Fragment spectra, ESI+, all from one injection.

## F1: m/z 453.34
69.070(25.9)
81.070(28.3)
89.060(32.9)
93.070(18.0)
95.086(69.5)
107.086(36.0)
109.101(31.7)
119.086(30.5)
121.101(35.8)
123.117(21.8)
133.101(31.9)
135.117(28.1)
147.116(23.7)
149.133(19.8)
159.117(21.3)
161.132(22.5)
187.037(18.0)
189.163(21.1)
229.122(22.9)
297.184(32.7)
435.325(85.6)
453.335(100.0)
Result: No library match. Formula: undetermined. Fragments with one fitting formula: 133.101 C10H13+, 119.086 C9H11+, 109.101 C8H13+, 107.086 C8H11+, 95.086 C7H11+, 89.060 C4H9O2+, 81.070 C6H9+, 69.070 C5H9+. Possible markers: 89.060 (polyethylene glycol unit). tR 7.7 min.

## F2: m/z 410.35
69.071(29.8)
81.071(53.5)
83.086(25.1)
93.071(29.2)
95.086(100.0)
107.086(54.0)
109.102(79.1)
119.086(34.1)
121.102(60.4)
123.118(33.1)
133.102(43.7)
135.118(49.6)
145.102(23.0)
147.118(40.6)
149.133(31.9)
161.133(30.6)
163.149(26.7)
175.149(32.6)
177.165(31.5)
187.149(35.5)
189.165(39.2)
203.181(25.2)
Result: The ion is C29H45O+. What was isolated is the M+1 isotope of that ion. Estimated probability 0.93. tR 7.5 min.

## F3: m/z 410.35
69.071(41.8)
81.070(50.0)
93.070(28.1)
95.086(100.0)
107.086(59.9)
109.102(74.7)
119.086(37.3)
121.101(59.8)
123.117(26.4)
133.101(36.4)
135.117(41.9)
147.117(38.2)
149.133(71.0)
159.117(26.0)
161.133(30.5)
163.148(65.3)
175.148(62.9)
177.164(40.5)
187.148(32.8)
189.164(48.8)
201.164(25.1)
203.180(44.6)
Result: The ion is C29H45O+. What was isolated is the M+1 isotope of that ion. Estimated probability 0.97. tR 7.7 min.

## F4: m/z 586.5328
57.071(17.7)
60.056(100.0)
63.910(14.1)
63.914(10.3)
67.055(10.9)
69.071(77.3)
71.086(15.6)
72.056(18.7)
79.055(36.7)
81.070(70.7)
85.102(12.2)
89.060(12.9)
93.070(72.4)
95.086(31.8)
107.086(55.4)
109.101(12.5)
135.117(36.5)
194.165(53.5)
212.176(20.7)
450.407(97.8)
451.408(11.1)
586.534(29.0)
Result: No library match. Formula: undetermined. Fragments with one fitting formula: 109.101 C8H13+, 107.086 C8H11+, 95.086 C7H11+, 93.070 C7H9+, 89.060 C4H9O2+, 81.070 C6H9+, 79.055 C6H7+, 69.071 C5H9+. tR 7.6 min.

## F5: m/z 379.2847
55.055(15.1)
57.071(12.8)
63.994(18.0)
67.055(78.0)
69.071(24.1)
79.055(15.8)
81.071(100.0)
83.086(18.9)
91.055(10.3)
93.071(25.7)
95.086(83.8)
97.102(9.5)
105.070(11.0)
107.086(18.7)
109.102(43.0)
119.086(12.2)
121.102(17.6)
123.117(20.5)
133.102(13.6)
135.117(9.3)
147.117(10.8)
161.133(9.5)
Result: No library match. Formula: undetermined. Fragments with one fitting formula: 123.117 C9H15+, 109.102 C8H13+, 107.086 C8H11+, 95.086 C7H11+, 93.071 C7H9+, 83.086 C6H11+, 81.071 C6H9+, 79.055 C6H7+. tR 7.5 min.

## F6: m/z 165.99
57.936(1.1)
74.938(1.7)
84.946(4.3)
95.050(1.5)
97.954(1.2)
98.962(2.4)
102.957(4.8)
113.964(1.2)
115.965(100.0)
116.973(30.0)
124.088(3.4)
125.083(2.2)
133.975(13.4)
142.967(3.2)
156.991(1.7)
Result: Reads as inorganic or metal-containing ion. Estimated probability 0.80. tR 7.6 min.

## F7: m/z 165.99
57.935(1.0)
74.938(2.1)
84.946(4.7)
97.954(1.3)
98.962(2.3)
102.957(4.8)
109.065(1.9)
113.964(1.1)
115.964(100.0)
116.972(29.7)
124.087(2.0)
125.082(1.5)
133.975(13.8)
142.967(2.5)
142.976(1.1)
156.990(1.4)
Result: Reads as inorganic or metal-containing ion. Estimated probability 0.80. tR 7.6 min.

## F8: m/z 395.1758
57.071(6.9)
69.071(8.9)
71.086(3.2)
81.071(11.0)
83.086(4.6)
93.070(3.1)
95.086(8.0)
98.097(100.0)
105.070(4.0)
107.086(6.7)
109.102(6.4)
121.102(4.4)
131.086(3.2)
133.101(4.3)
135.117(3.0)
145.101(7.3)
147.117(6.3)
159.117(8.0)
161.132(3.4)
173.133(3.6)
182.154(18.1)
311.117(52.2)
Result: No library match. Formula: undetermined. Fragments with one fitting formula: 159.117 C12H15+, 147.117 C11H15+, 145.101 C11H13+, 109.102 C8H13+, 107.086 C8H11+, 98.097 C6H12N+, 95.086 C7H11+, 81.071 C6H9+. tR 7.6 min.

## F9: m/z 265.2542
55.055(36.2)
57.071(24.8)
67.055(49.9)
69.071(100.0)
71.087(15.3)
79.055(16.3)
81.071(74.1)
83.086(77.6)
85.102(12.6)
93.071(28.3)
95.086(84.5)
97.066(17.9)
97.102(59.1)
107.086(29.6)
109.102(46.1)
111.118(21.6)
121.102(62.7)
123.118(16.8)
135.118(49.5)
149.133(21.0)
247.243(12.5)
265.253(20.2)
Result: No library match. Formula: undetermined. Fragments with one fitting formula: 149.133 C11H17+, 123.118 C9H15+, 111.118 C8H15+, 109.102 C8H13+. tR 7.5 min.

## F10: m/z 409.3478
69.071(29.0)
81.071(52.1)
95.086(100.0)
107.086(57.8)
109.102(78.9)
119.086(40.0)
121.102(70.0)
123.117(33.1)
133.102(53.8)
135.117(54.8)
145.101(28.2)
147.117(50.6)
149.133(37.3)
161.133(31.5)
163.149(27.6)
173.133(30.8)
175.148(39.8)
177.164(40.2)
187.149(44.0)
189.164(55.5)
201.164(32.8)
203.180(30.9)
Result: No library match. Formula: undetermined. Fragments with one fitting formula: 149.133 C11H17+, 147.117 C11H15+, 133.102 C10H13+, 119.086 C9H11+, 109.102 C8H13+, 107.086 C8H11+, 95.086 C7H11+, 81.071 C6H9+. tR 7.5 min.

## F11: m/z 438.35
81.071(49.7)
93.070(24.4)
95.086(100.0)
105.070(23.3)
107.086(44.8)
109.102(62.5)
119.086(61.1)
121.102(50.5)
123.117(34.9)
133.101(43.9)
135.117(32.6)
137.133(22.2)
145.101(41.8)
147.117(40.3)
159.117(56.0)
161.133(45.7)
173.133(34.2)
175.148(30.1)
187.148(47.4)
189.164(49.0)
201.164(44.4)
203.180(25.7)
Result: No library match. Formula: undetermined. Fragments with one fitting formula: 161.133 C12H17+, 159.117 C12H15+, 133.101 C10H13+, 119.086 C9H11+, 109.102 C8H13+, 107.086 C8H11+, 95.086 C7H11+, 81.071 C6H9+. tR 7.7 min.

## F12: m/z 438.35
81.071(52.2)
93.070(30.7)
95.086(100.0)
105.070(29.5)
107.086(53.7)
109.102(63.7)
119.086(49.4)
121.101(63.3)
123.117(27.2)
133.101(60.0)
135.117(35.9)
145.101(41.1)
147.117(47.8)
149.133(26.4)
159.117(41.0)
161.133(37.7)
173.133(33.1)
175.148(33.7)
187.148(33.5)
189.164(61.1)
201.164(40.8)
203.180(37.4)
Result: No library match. Formula: undetermined. Fragments with one fitting formula: 147.117 C11H15+, 145.101 C11H13+, 133.101 C10H13+, 119.086 C9H11+, 109.102 C8H13+, 107.086 C8H11+, 95.086 C7H11+, 81.071 C6H9+. tR 7.6 min.

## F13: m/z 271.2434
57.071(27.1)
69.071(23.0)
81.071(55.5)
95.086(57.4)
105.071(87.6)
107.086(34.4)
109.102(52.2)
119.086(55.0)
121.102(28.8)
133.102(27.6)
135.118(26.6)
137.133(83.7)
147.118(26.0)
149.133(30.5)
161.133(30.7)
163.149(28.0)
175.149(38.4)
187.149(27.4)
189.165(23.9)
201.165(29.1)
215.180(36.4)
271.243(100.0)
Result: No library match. Formula: undetermined. Fragments with one fitting formula: 163.149 C12H19+, 161.133 C12H17+, 149.133 C11H17+, 147.118 C11H15+, 137.133 C10H17+, 133.102 C10H13+, 119.086 C9H11+, 105.071 C8H9+. tR 7.5 min.

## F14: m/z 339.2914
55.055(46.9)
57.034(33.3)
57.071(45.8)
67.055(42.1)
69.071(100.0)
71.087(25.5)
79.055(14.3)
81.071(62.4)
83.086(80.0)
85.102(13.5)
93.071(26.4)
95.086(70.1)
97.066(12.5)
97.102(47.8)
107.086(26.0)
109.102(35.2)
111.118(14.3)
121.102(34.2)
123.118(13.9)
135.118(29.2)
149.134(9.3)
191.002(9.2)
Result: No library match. Formula: undetermined. Fragments with one fitting formula: 123.118 C9H15+. tR 7.5 min.

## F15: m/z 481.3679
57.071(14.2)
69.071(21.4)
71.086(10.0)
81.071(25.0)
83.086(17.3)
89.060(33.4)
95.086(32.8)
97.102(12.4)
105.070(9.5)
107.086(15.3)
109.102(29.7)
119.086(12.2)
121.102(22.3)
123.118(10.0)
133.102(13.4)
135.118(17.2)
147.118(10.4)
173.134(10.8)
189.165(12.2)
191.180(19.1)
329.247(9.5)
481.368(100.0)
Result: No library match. Formula: undetermined. Fragments with one fitting formula: 147.118 C11H15+, 133.102 C10H13+, 109.102 C8H13+, 107.086 C8H11+, 97.102 C7H13+, 95.086 C7H11+, 89.060 C4H9O2+, 81.071 C6H9+. Possible markers: 89.060 (polyethylene glycol unit). tR 7.6 min.

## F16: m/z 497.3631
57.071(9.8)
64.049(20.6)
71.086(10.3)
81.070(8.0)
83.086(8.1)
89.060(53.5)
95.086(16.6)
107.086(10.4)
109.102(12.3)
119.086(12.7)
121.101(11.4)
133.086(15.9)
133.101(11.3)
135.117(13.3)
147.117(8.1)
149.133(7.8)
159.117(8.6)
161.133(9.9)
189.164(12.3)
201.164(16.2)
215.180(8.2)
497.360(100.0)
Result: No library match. Formula: undetermined. Fragments with one fitting formula: 161.133 C12H17+, 133.086 C6H13O3+, 119.086 C9H11+, 109.102 C8H13+, 107.086 C8H11+, 95.086 C7H11+, 89.060 C4H9O2+, 71.086 C5H11+. Possible markers: 133.086 (polyethylene glycol unit), 89.060 (polyethylene glycol unit). tR 7.6 min.

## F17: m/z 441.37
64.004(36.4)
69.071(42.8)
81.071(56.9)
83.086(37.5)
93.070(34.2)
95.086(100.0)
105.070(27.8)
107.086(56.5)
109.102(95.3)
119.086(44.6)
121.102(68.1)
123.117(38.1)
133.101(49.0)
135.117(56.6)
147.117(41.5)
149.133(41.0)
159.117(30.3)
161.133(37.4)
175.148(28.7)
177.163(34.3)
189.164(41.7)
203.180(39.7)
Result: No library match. Formula: undetermined. Fragments with one fitting formula: 147.117 C11H15+, 133.101 C10H13+, 119.086 C9H11+, 109.102 C8H13+, 107.086 C8H11+, 95.086 C7H11+, 81.071 C6H9+, 69.071 C5H9+. tR 7.6 min.

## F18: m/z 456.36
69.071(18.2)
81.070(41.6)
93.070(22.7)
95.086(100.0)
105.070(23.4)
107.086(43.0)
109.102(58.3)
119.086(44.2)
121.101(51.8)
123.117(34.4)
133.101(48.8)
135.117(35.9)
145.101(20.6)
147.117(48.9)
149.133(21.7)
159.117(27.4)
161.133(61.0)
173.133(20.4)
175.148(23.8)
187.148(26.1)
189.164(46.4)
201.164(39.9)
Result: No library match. Formula: undetermined. Fragments with one fitting formula: 161.133 C12H17+, 147.117 C11H15+, 133.101 C10H13+, 119.086 C9H11+, 109.102 C8H13+, 107.086 C8H11+, 95.086 C7H11+, 81.070 C6H9+. tR 7.7 min.

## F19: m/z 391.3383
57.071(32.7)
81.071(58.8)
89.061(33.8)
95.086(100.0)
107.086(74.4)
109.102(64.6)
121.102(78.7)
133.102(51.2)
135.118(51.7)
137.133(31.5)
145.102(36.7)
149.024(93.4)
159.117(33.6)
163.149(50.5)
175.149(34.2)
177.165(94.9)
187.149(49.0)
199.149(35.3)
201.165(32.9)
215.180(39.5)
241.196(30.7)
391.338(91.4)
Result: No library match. Formula: undetermined. Fragments with one fitting formula: 163.149 C12H19+, 159.117 C12H15+, 145.102 C11H13+, 137.133 C10H17+, 133.102 C10H13+, 109.102 C8H13+. tR 7.5 min.

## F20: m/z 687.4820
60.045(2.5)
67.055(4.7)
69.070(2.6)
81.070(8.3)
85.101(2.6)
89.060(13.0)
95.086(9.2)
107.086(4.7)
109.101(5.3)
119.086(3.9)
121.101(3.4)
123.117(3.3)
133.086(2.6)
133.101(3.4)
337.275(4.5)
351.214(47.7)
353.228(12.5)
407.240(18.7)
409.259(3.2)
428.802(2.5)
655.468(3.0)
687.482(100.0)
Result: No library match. Formula: undetermined. Fragments with one fitting formula: 133.101 C10H13+, 119.086 C9H11+, 109.101 C8H13+, 107.086 C8H11+, 95.086 C7H11+, 89.060 C4H9O2+, 81.070 C6H9+, 67.055 C5H7+. Possible markers: 89.060 (polyethylene glycol unit). tR 7.7 min.

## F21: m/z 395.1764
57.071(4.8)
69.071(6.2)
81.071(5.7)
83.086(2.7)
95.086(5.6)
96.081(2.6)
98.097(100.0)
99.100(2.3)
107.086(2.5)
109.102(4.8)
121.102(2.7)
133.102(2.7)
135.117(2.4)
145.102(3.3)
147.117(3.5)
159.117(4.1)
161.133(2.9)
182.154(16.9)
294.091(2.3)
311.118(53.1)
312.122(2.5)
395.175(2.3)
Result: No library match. Formula: undetermined. Fragments with one fitting formula: 98.097 C6H12N+, 95.086 C7H11+. tR 7.6 min.

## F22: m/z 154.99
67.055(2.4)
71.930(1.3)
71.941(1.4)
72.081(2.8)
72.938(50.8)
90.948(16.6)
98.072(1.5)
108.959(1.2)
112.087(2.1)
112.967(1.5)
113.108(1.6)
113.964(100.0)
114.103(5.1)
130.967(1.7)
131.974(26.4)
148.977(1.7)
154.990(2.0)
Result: Reads as inorganic or metal-containing ion. Estimated probability 0.80. tR 7.6 min.

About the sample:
Source: Euphorbiaceae
Instrument: Q-Exactive Plus
Preparation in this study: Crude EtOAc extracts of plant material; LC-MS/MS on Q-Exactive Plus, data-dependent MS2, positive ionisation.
Extract: ethyl acetate
Method: Q-Exactive Plus, ddMS2, positive mode
Material: plant crude extract
Setting: New Caledonia
Dataset: New Caledonian Euphorbiaceae part2
MassIVE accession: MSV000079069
